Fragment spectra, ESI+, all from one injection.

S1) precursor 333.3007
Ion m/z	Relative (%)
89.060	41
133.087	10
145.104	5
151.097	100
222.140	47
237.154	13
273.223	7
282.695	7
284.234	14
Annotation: [M+H]+ of C19H40O4; a weak lead is 2-[2-(2-tridecoxyethoxy)ethoxy]ethanol, CCCCCCCCCCCCCOCCOCCOCCO or something close to it. This scan alone may not settle the call. tR 135 s.
Candidates for C19H40O4 [M+H]+, with the chance of each: 2-[2-(2-tridecoxyethoxy)ethoxy]ethanol, CCCCCCCCCCCCCOCCOCCOCCO 53% | something else 47%
Annotated peaks: m/z 151.097 C6H15O4+ loss of C13H26

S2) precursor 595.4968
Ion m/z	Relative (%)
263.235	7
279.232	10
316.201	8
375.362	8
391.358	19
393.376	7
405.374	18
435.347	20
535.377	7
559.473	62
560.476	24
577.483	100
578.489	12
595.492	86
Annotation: Likely formula C36H66O6 ([M+H]+, ion C36H67O6+). tR 143 s.
Annotated peaks: m/z 263.235 C18H31O+ | m/z 279.232 C18H31O2+ | m/z 375.362 C26H47O+ | m/z 391.358 C26H47O2+ | m/z 405.374 C27H49O2+ loss of C9H18O4 | m/z 435.347 C27H47O4+ loss of C9H20O2 | m/z 559.473 C36H63O4+ loss of 2 H2O | m/z 577.483 C36H65O5+ loss of H2O | m/z 595.492 C36H67O6+ precursor

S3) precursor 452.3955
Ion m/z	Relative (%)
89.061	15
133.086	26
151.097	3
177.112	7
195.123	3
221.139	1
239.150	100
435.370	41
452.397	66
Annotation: [M+NH4]+ of C24H50O6; a weak lead is CCCCCCCCCCCCCCOCCOCCOCCOCCOCCO or something close to it. tR 155 s.
Candidates for C24H50O6 [M+NH4]+, with the chance of each: CCCCCCCCCCCCCCOCCOCCOCCOCCOCCO 43% | CCCCCCCCCCCCC(C)OCCOCCOCCOCCOCCO (in silico) 5% | something else 52%
Annotated peaks: m/z 239.150 C10H23O6+ | m/z 435.370 C24H51O6+ loss of NH3 | m/z 452.397 C24H54NO6+ precursor

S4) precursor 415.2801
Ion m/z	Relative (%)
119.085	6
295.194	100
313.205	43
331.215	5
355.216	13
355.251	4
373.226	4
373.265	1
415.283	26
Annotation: Ion formula probably C21H44KO5+. This ion alone may not settle the call. Much of the strong signal is not assigned to this ion. tR 136 s.

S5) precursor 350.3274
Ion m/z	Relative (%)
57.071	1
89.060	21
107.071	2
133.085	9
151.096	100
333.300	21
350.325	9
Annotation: [M+NH4]+ of C19H40O4; a weak lead is 2-[2-(2-tridecoxyethoxy)ethoxy]ethanol, CCCCCCCCCCCCCOCCOCCOCCO or something close to it. Likely class: Organooxygen compounds. tR 137 s.
Candidates for C19H40O4 [M+NH4]+, with the chance of each: 2-[2-(2-tridecoxyethoxy)ethoxy]ethanol, CCCCCCCCCCCCCOCCOCCOCCO 51% | something else 49%
Annotated peaks: m/z 151.096 C6H15O4+ loss of C13H29N | m/z 333.300 C19H41O4+ loss of NH3 | m/z 350.325 C19H44NO4+ precursor

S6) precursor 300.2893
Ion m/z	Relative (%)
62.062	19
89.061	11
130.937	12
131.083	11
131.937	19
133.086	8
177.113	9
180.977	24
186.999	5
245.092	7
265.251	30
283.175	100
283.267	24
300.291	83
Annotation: Ion formula probably C18H38NO2+. Much of the strong signal is not assigned to this ion. tR 145 s.

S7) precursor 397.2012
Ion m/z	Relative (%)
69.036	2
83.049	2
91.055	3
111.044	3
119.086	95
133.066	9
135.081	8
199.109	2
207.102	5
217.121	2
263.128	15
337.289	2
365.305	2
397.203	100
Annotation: Composition C24H29O5+; not identified further. tR 158 s.
Candidates for C24H30O6 [M+H-H2O]+, with the chance of each: Dimethyldibenzylidene sorbitol, Cc1ccc(C2OC3COC(c4ccc(C)c(C)c4)OC3C(C(O)CO)O2)cc1C 21% | Cc1ccc(C)c(C2OC3COC(c4cc(C)ccc4C)OC3C(C(O)CO)O2)c1 4% | something else 75%
Annotated peaks: m/z 119.086 C9H11+ | m/z 133.066 C9H9O+ | m/z 135.081 C9H11O+ | m/z 207.102 C12H15O3+ loss of C12H14O2 | m/z 263.128 C15H19O4+ loss of C9H10O | m/z 397.203 C24H29O5+ precursor

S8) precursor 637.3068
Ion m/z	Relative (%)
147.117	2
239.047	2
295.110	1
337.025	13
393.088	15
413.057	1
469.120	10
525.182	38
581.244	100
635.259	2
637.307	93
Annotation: Ion formula probably C33H51O8P2+. This ion alone may not settle the call. tR 153 s.
Annotated peaks: m/z 393.088 C15H23O8P2+ | m/z 469.120 C21H27O8P2+ loss of C12H24 | m/z 525.182 C25H35O8P2+ loss of C8H16 | m/z 581.244 C29H43O8P2+ loss of C4H8 | m/z 637.307 C33H51O8P2+ precursor

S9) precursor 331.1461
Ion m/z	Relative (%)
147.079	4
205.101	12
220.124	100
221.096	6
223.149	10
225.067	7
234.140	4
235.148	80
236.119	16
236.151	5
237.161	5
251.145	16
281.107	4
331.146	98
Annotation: Candidate ion formulas, none certain: C18H20FN2O3+ (score 0.44, explains 84%). tR 143 s.

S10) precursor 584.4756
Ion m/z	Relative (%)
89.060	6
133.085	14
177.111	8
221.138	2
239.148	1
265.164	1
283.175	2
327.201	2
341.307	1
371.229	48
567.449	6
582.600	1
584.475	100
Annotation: Likely formula C30H62O9 ([M+NH4]+, ion C30H66NO9+). tR 139 s.
Candidates for C30H62O9 [M+NH4]+, with the chance of each: CCCCCCCCCCCCCCOCCOCCOCCOCCOCCOCCOCCOCCO 43% | CCCCCCCCCCCCC(C)OCCOCCOCCOCCOCCOCCOCCOCCO (in silico) 5% | something else 52%
Annotated peaks: m/z 89.060 C4H9O2+ | m/z 133.085 C6H13O3+ | m/z 177.111 C8H17O4+ | m/z 221.138 C10H21O5+ | m/z 283.175 C12H27O7+ | m/z 327.201 C14H31O8+ | m/z 371.229 C16H35O9+ | m/z 567.449 C30H63O9+ loss of NH3 | m/z 584.475 C30H66NO9+ precursor

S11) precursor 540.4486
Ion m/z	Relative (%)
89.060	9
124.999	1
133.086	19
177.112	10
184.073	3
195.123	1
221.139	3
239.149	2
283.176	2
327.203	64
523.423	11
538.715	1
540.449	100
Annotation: Likely formula C28H58O8 ([M+NH4]+, ion C28H62NO8+). tR 143 s.
Candidates for C28H58O8 [M+NH4]+, with the chance of each: CCCCCCCCCCCCCCOCCOCCOCCOCCOCCOCCOCCO 26% | CCCCCCCCCCCCC(C)OCCOCCOCCOCCOCCOCCOCCO (in silico) 6% | something else 68%
Annotated peaks: m/z 327.203 C14H31O8+ | m/z 523.423 C28H59O8+ loss of NH3 | m/z 540.449 C28H62NO8+ precursor

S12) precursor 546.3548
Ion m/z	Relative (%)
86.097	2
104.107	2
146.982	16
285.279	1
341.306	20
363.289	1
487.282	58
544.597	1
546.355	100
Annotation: A weak lead: LPC 18:0, C26H54NO7P, [M+Na]+. tR 138 s.
Annotated peaks: m/z 146.982 C2H5NaO4P+ | m/z 341.306 C21H41O3+ | m/z 487.282 C23H45NaO7P+ loss of C3H9N | m/z 546.355 C26H54NNaO7P+ precursor

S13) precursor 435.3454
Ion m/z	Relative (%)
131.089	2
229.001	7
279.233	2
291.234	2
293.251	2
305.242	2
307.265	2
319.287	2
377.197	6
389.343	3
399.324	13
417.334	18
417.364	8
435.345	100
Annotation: Ion formula probably C27H47O4+. This scan alone may not settle the call. tR 138 s.
Candidates for C27H46O4 [M+H]+, with the chance of each: CC(C)CCCC(C)C1CCC2C3OC(=O)CC4CC(O)C(O)CC4(C)C3CCC12C 7% | CC(C)CCCC(C)C1CCC2C3CC(=O)C4(O)CC(O)C(O)CC4(C)C3CCC12C 7% | CC(C)CCCC(C)C1CCC2C3OC(=O)CC4C(O)C(O)CCC4(C)C3CCC12C 4% | something else 82%
Annotated peaks: m/z 279.233 C18H31O2+ loss of C9H16O2 | m/z 291.234 C19H31O2+ loss of C8H16O2 | m/z 307.265 C20H35O2+ loss of C7H12O2 | m/z 389.343 C26H45O2+ loss of CH2O2 | m/z 399.324 C27H43O2+ loss of 2 H2O | m/z 417.334 C27H45O3+ loss of H2O | m/z 435.345 C27H47O4+ precursor

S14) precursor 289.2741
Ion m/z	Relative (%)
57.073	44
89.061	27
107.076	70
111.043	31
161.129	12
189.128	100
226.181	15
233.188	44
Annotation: Ion formula probably C17H37O3+. This ion alone may not settle the call. tR 142 s.

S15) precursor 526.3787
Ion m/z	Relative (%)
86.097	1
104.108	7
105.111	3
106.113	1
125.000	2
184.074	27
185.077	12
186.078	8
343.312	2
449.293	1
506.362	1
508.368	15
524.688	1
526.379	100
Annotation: Mass differences fit H2O to 508.368. Small ions: 104.108 C5H14NO+. Often a marker: 104.108 (choline); isomers are possible. tR 149 s.

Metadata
Study design: Serum lipidomics of patients with secondary progressive multiple sclerosis (SPMS) compared with benign multiple sclerosis (BMS). The aim is to find lipid biomarkers that distinguish SPMS from BMS. Pooled plasma, lipid standards and experiment pool runs serve as controls.
Preparation in this study: Serum lipid extraction.
Run type: pooled QC
Method: LC-QTOF positive mode
Project: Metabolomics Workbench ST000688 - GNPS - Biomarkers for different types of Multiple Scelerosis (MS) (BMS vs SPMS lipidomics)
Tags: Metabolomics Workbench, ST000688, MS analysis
